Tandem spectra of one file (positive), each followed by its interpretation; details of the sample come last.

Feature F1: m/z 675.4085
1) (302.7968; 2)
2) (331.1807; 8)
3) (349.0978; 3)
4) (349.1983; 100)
Best ion formula, uncertain: C36H60NaO10+. RT = 11.4 min Energy setting: 32.
Assigned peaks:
349.1983 C18H30NaO5+

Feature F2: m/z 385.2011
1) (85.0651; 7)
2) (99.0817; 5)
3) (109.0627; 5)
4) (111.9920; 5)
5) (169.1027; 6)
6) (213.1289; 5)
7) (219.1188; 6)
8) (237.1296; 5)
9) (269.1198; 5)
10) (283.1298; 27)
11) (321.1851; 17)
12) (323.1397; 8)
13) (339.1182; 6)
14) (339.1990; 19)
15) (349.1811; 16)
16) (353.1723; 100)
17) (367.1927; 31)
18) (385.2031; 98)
Composition C23H29O5+; not identified further. A better scan would help confirm this. RT = 11.4 min Energy setting: 32.

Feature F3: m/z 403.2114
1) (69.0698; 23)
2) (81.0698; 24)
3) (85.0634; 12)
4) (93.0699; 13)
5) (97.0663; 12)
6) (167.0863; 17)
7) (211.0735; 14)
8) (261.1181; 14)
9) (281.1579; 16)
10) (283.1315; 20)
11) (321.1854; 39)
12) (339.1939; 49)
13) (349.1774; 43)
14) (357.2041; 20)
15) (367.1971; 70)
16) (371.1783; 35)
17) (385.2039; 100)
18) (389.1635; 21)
Small ions: 93.0699 C7H9+, 81.0698 C6H9+, 69.0698 C5H9+. No confident formula. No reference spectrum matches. RT = 11.4 min Energy setting: 32.

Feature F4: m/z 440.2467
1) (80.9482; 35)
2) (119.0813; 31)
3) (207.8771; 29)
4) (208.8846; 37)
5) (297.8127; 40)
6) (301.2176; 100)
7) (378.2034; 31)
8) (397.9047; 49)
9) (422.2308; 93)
Best ion formula, uncertain: C23H38NO5S+. RT = 11.4 min Energy setting: 32.

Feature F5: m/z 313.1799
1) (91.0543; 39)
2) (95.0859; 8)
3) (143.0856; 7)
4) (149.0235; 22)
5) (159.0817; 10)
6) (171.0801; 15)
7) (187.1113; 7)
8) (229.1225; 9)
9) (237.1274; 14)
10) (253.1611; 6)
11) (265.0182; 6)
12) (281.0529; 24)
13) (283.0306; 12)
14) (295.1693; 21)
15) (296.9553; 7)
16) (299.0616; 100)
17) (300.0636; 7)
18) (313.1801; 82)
Small ions: 143.0856 C11H11+, 95.0859 C7H11+, 91.0543 C7H7+. Possible markers: 91.0543 (benzyl or tropylium). No confident formula. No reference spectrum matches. The spectrum may be mixed. RT = 11.4 min Energy setting: 32.

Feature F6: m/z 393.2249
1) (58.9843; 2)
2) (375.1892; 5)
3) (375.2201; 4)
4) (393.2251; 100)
Best ion formula, uncertain: C20H34NaO6+. RT = 11.4 min Energy setting: 32.

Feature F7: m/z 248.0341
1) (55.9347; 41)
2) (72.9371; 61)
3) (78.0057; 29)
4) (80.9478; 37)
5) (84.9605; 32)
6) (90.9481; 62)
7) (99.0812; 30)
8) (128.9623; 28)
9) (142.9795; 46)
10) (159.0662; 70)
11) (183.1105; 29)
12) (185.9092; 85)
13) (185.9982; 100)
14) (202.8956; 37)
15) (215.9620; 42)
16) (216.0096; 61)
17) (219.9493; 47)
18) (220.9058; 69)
Likely inorganic or metal-containing ion. The spectrum may be mixed. RT = 11.4 min Energy setting: 32.

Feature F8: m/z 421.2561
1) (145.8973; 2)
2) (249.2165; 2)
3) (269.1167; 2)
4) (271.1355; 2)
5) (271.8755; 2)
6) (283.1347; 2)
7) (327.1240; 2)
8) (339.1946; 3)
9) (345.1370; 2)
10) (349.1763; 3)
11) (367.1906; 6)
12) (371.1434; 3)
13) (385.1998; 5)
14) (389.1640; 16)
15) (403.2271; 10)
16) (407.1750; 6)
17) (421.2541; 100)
Best ion formula, uncertain: C22H38NaO6+. A better scan would help confirm this. RT = 11.4 min Energy setting: 32.

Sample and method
MS platform: Thermo Q Exactive HF-X Orbitrap
Study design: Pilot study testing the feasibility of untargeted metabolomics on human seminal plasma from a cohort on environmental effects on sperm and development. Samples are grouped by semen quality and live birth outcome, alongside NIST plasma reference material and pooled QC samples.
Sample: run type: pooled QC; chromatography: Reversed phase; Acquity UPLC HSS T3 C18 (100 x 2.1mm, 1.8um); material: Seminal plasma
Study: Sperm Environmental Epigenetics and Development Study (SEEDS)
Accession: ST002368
